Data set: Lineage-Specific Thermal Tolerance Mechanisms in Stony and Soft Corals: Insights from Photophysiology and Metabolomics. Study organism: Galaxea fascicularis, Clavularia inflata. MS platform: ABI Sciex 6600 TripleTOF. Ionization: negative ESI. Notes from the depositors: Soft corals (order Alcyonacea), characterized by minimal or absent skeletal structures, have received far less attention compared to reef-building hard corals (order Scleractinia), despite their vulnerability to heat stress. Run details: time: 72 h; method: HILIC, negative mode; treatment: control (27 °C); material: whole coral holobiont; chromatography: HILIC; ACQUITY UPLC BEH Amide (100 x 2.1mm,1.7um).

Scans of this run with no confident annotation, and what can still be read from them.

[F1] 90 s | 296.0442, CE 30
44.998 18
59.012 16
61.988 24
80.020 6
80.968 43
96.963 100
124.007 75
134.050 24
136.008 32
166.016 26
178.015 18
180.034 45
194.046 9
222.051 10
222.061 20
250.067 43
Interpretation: Tentative formulas, best first: C9H16NO6P2- 0.52. Under C9H16NO6P2-: fragments: 59.012 C2H3O2-, 44.998 CHO2-. The spectrum may be mixed.

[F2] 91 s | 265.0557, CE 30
96.960 100 HO4S-
Interpretation: Best ion formula, uncertain: C13H13O4S-. A better scan would help confirm this. Confidence 0.80. The spectrum may be mixed.

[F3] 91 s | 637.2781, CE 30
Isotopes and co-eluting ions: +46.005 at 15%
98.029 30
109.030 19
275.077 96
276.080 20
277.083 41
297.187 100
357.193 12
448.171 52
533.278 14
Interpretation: Tentative formulas, best first: C32H46O11P- 0.26.

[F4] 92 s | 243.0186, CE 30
75.007 6 C2H3O3-
96.961 100 HO4S-
99.040 7
143.005 8
Interpretation: C6H11O8S-; most likely C6H12O8S as [M-H]-. No structure assigned. A better scan would help confirm this. Confidence 0.92.
Ranked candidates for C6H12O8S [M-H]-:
  CC1OC(OS(=O)(=O)O)C(O)C(O)C1O (11%)
  CC1OC(O)C(O)C(OS(=O)(=O)O)C1O (7%)
  [(2S)-3,4,5-trihydroxyoxan-2-yl]methyl hydrogen sulfate, O=S(=O)(O)OCC1OCC(O)C(O)C1O (5%)
  CC(OS(=O)(=O)O)C(O)C(O)C(O)C=O (4%)
  none of these (73%)

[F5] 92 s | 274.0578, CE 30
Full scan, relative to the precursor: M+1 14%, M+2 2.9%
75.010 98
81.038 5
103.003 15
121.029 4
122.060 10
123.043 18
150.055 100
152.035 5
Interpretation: Small ions: 103.003 C3H3O4-, 75.010 C2H3O3-.

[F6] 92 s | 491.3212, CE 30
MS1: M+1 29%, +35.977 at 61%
253.092 11 C9H17O8-
255.233 100 C16H31O2-
Interpretation: Best ion formula, uncertain: C25H47O9-. Confidence 0.57.

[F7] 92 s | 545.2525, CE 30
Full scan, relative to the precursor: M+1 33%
249.185 100 C16H25O2-
253.090 9 C9H17O8-
Interpretation: A weak lead: MGMG 18:5, C27H42O9, [M+Cl]-. Another ion of the same compound would help confirm this. Confidence 0.62.

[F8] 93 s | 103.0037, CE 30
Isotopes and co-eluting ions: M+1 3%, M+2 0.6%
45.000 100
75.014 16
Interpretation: Best ion formula, uncertain: C3H3O4-. Some main peaks are unassigned, so the spectrum may be mixed.

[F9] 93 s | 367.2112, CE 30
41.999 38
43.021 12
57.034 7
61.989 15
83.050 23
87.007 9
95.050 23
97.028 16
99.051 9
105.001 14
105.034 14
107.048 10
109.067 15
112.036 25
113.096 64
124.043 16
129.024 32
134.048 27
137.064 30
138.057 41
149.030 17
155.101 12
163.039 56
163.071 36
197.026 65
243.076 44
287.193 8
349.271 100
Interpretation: Best ion formula, uncertain: C20H31O6-. Some main peaks are unassigned, so the spectrum may be mixed. The spectrum may be mixed.

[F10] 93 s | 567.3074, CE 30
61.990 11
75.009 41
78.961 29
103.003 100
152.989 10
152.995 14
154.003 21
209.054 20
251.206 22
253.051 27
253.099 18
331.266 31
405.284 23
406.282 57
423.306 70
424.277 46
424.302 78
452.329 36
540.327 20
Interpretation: Small ions: 103.003 C3H3O4-, 75.009 C2H3O3-. The spectrum may be mixed.

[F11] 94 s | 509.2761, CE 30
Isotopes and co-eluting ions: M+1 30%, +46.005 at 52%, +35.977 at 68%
161.042 5
175.146 5
229.196 24 C17H25-
253.094 100 C9H17O8-
273.185 46 C18H25O2-
387.249 9 C24H35O4-
Interpretation: Likely the lipid MGMG 18:5 (C27H42O9, [M-H]-). Confidence 0.80.

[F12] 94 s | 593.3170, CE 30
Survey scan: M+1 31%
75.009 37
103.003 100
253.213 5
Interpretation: Small ions: 103.003 C3H3O4-, 75.009 C2H3O3-.

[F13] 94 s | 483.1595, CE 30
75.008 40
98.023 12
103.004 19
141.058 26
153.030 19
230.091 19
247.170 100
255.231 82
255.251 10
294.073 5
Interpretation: Small ions: 103.004 C3H3O4-, 75.008 C2H3O3-. The spectrum may be mixed.

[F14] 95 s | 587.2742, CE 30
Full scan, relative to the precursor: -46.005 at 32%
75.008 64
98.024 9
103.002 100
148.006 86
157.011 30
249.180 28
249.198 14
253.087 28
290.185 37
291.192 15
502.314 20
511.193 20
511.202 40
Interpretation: Small ions: 103.002 C3H3O4-, 75.008 C2H3O3-.

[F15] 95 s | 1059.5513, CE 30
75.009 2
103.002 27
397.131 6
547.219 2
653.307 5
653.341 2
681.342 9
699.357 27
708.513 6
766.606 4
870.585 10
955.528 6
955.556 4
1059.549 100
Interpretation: Small ions: 103.002 C3H3O4-, 75.009 C2H3O3-.

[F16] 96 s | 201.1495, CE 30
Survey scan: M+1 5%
59.014 96 C2H3O2-
155.145 100 C10H19O- (loss of CH2O2)
Interpretation: The ion is C11H21O3-. Confidence 0.99.

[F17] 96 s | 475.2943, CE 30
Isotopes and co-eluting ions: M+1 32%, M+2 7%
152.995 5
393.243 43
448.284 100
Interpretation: Tentative formulas, best first: C22H43N4O5S- 0.15. Losses from the precursor: HCN to 448.284.

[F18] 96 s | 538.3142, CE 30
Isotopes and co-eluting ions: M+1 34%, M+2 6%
78.959 2 O3P-
302.222 2
377.248 4
393.245 1
395.259 15 C19H40O6P-
423.279 1 C24H39O6-
448.289 3
536.596 1
538.314 100 precursor
Interpretation: Likely the lipid PS O-19:0 (C25H50NO9P, [M-H]-). Confidence 0.71.

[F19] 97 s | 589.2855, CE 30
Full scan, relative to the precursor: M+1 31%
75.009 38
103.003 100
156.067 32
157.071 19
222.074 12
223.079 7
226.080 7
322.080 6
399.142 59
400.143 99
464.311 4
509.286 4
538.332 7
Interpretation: Small ions: 103.003 C3H3O4-, 75.009 C2H3O3-.
